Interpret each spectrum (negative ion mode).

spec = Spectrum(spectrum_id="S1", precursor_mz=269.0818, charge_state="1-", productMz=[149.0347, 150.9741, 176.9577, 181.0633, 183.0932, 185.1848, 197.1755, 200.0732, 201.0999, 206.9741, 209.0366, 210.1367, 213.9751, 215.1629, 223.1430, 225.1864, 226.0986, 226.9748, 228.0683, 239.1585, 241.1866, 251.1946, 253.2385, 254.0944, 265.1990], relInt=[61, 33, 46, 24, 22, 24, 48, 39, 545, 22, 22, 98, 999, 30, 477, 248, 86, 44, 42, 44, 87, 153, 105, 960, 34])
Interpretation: Best ion formula, uncertain: C16H13O4-. Much of the strong signal is not assigned to this ion. RT 5200 s. Energy setting: 35.

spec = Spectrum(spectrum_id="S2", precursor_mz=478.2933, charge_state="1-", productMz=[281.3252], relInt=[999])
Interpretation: Best ion formula, uncertain: C23H45NO7P-. Much of the strong signal is not assigned to this ion. RT 5202 s. Energy setting: 35.

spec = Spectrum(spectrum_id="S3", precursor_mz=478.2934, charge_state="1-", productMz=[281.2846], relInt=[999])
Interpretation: A weak lead: LPE 18:1, C23H46NO7P, [M-H]-. A better scan would help confirm this. RT 5205 s. Energy setting: 35.

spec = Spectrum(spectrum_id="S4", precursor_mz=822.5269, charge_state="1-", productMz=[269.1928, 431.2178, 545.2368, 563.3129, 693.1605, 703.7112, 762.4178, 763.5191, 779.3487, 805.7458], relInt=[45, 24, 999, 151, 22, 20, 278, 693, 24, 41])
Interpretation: Best ion formula, uncertain: C43H78NNaO10P-. This ion alone may not settle the call. RT 5212 s. Energy setting: 35.

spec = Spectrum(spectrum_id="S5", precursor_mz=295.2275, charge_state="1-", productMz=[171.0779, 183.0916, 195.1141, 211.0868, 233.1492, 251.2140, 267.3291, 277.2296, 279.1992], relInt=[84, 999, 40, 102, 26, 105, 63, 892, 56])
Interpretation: Best ion formula, uncertain: C18H31O3-. Much of the strong signal is not assigned to this ion. RT 5226 s. Energy setting: 35.

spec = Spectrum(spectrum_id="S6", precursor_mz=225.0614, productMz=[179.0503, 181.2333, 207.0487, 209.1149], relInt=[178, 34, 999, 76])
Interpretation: Best ion formula, uncertain: C7H13O8-. RT 5245 s. Energy setting: 35.

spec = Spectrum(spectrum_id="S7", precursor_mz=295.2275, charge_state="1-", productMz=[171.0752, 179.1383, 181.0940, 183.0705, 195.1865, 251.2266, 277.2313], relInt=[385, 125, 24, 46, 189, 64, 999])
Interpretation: Best ion formula, uncertain: C18H31O3-. Much of the strong signal is not assigned to this ion. RT 5252 s. Energy setting: 35.

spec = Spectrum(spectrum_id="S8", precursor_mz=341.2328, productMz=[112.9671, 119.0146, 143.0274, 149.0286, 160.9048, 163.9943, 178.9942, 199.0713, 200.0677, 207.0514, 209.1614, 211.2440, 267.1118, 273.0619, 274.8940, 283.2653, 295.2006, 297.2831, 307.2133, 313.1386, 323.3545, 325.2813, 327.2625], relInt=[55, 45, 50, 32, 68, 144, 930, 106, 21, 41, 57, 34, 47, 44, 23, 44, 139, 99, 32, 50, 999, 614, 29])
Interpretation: Best ion formula, uncertain: C19H33O5-. Much of the strong signal is not assigned to this ion. RT 5264 s. Energy setting: 35.

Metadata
Listed for the study as a whole: Petroselinum crispum, blank sample
Instrument: LTQ-FT (Thermo Fisher Scientific)
This injection: organism: Petroselinum crispum; treatment: cultivation shelf grown; tissue: shoot; cultivar: Paramount
Project: LC-MS analysis of parsley
Repository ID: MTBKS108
